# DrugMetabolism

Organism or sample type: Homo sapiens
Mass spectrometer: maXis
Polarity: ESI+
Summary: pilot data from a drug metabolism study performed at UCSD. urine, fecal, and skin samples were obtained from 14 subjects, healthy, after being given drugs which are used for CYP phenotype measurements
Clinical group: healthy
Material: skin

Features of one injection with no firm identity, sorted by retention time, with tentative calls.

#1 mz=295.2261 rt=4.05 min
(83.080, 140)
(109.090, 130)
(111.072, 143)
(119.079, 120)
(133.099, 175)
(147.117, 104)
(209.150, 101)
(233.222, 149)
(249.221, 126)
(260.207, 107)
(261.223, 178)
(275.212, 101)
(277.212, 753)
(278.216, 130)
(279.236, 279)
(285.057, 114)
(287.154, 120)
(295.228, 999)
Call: Composition C18H31O3+; not identified further.

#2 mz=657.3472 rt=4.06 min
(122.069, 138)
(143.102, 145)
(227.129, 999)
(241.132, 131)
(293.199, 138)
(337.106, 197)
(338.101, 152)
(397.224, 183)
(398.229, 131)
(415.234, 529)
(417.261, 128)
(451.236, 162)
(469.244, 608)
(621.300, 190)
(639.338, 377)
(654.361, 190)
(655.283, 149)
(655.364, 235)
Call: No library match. Candidate ion formulas, none certain: C34H49N4O9+ (78% of fragment height); C32H54N2O10P+ (78% of fragment height). Precursor loses H2O to 639.338.

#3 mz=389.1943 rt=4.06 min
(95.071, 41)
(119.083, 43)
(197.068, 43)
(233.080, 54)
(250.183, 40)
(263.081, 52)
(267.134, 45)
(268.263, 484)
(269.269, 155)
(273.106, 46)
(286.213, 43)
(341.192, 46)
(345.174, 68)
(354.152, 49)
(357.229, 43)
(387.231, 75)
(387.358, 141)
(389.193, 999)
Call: Best ion formula, uncertain: C20H30NaO6+. This scan alone may not settle the call.

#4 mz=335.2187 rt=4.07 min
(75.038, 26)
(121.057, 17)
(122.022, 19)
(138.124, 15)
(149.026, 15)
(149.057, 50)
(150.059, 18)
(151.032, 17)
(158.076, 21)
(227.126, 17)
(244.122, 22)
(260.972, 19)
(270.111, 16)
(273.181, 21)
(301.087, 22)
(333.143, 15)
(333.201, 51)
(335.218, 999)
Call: Best ion formula, uncertain: C18H32NaO4+. This scan alone may not settle the call.

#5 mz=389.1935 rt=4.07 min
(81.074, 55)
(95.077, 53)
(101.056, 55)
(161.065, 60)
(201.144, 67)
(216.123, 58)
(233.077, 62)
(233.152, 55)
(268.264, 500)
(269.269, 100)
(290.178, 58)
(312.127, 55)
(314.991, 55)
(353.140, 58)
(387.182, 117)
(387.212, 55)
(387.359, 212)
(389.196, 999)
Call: Best ion formula, uncertain: C20H30NaO6+. This scan alone may not settle the call.

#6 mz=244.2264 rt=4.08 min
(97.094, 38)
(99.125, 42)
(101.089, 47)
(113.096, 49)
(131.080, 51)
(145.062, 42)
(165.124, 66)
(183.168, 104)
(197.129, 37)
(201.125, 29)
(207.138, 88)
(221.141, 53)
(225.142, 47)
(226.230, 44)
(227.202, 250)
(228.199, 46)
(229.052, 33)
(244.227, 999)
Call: Best ion formula, uncertain: C14H30NO2+.

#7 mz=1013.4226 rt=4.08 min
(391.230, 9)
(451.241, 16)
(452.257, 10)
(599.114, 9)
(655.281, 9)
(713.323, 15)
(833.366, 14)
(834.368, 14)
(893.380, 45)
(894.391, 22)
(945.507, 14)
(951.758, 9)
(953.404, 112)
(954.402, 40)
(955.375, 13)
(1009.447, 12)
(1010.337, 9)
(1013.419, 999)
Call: Best ion formula, uncertain: C46H70NaO23+. This scan alone may not settle the call. Confidence 0.72.
Assigned peaks: 599.114 = C23H28NaO17+ | 1013.419 = C46H70NaO23+ precursor

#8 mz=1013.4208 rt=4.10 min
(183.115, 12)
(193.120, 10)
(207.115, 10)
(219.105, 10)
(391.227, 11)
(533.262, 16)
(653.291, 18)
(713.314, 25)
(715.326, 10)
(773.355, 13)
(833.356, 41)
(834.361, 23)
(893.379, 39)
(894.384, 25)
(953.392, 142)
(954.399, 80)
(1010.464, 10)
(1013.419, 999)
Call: Best ion formula, uncertain: C46H70NaO23+. Confidence 0.53.
Assigned peaks: 953.392 = C44H66NaO21+ loss of C2H4O2 | 1013.419 = C46H70NaO23+ precursor

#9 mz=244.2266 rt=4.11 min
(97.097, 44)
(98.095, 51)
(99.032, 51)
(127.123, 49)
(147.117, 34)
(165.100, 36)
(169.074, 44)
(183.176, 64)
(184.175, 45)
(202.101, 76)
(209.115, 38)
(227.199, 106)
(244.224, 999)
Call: Best ion formula, uncertain: C14H30NO2+.

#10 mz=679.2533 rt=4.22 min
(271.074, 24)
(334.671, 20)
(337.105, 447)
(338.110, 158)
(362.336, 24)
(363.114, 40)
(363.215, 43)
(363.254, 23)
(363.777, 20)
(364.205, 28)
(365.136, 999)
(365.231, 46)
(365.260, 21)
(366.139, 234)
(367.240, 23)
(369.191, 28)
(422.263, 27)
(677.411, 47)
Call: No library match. Candidate ion formulas, none certain: C40H39O10+ (79% of fragment height).

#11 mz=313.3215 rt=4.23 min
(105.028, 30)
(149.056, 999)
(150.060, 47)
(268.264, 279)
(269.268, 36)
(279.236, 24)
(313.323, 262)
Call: Best ion formula, uncertain: C19H41N2O+. Much of the strong signal is not assigned to this ion.

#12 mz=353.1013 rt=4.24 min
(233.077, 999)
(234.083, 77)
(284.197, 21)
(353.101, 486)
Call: C18H18NaO6+; most likely C18H18O6 as [M+Na]+. No structure assigned. This scan alone may not settle the call. Confidence 0.84.
Possible structures for C18H18O6 [M+Na]+ (probability): O=C(OCCOCCOC(=O)c1ccccc1O)c1ccccc1 (in silico), p=0.18 | not listed, p=0.82
Assigned peaks: 233.077 = C11H14NaO4+ | 353.101 = C18H18NaO6+ precursor

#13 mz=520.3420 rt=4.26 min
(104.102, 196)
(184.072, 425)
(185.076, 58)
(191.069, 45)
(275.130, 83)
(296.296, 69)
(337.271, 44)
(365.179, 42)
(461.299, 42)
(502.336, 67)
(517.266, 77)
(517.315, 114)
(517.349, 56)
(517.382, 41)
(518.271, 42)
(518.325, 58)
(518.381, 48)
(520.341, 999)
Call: Tentatively the lipid LPC 18:2 (C26H50NO7P, [M+H]+).

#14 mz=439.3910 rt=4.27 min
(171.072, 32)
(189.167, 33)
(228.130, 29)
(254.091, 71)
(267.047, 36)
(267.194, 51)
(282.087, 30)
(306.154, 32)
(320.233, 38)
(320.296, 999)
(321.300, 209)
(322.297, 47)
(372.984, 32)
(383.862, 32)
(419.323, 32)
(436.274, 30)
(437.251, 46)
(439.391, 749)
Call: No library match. Candidate ion formulas, none certain: C26H51N2O3+ (43% of fragment height).

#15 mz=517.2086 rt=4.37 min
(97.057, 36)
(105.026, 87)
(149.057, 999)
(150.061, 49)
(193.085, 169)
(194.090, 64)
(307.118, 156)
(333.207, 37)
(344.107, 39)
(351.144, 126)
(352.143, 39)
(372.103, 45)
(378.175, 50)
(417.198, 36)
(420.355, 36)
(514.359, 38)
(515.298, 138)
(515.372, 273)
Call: Best ion formula, uncertain: C27H33O10+. Confidence 0.67.
Possible structures for C27H32O10 [M+H]+ (probability): O=C(CCCC(=O)OCCOCCOC(=O)c1ccccc1)OCCOCCOC(=O)c1ccccc1 (in silico), p=0.17 | not listed, p=0.83
Assigned peaks: 149.057 = C9H9O2+ | 193.085 = C11H13O3+ | 307.118 = C16H19O6+ | 351.144 = C18H23O7+

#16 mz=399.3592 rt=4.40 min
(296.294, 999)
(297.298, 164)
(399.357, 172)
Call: [M+H]+ of C23H46N2O3; probably pendecamaine, CCCCCCCCCCCCCCCC(=O)NCCC[N+](C)(C)CC(=O)[O-] or a near isomer. Confidence 0.80.
Possible structures for C23H46N2O3 [M+H]+ (probability): pendecamaine, CCCCCCCCCCCCCCCC(=O)NCCC[N+](C)(C)CC(=O)[O-], p=0.80 | not listed, p=0.20
Assigned peaks: 296.294 = C19H38NO+ | 399.357 = C23H47N2O3+ precursor

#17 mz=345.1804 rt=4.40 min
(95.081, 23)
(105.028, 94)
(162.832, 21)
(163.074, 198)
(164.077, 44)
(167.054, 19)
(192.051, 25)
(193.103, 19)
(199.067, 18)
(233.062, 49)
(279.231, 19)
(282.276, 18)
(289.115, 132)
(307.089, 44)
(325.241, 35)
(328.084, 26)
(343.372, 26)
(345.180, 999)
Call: Best ion formula, uncertain: C19H25N2O4+. Confidence 0.80.
Assigned peaks: 105.028 = C2H5N2O3+ | 163.074 = C10H11O2+ | 289.115 = C15H17N2O4+ loss of C4H8 | 345.180 = C19H25N2O4+ precursor

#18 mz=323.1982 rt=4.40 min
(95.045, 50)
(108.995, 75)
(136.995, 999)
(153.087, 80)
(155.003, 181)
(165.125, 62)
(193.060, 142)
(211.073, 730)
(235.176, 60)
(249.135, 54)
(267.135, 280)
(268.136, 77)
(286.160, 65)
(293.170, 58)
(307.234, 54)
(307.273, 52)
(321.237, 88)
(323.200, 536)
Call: Best ion formula, uncertain: C15H32O5P+. This scan alone may not settle the call.

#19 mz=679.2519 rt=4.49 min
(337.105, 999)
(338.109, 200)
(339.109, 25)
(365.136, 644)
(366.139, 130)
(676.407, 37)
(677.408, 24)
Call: Best ion formula, uncertain: C38H40NaO10+. Another ion of the same compound would help confirm this. Confidence 0.53.

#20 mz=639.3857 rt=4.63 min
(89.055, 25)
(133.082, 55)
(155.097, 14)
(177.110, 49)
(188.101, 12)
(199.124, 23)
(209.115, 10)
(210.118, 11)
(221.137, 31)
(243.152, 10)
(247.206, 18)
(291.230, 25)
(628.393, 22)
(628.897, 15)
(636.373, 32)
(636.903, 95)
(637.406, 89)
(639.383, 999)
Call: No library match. Formula: undetermined.

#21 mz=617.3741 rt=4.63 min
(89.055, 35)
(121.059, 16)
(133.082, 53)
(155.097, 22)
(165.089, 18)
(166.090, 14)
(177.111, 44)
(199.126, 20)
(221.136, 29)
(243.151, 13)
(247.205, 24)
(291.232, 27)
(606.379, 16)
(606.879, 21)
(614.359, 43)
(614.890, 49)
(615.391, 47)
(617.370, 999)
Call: Best ion formula, uncertain: C28H57O14+. This scan alone may not settle the call.

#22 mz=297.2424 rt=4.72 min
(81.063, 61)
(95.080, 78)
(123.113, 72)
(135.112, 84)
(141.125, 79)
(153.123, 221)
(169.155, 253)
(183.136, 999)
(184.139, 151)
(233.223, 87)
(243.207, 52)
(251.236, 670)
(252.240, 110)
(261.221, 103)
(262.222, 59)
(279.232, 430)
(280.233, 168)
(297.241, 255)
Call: C18H33O3+; most likely C18H32O3 as [M+H]+. No structure assigned. Confidence 0.84.
Assigned peaks: 141.125 = C9H17O+ | 183.136 = C11H19O2+ | 233.223 = C17H29+ loss of CH2O2 + H2O | 251.236 = C17H31O+ loss of CH2O2 | 261.221 = C18H29O+ loss of 2 H2O | 279.232 = C18H31O2+ loss of H2O | 297.241 = C18H33O3+ precursor

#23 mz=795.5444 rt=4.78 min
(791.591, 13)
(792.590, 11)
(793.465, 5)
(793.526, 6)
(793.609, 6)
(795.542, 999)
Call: Best ion formula, uncertain: C39H80NaO14+. Another ion of the same compound would help confirm this.

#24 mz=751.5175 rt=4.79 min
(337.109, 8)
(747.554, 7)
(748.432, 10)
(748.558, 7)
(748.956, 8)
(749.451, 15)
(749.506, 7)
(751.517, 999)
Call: Composition C37H76NaO13+; not identified further. Another ion of the same compound would help confirm this.

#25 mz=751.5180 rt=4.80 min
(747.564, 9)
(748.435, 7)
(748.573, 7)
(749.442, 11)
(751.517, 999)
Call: Composition C37H76NaO13+; not identified further. Another ion of the same compound would help confirm this.
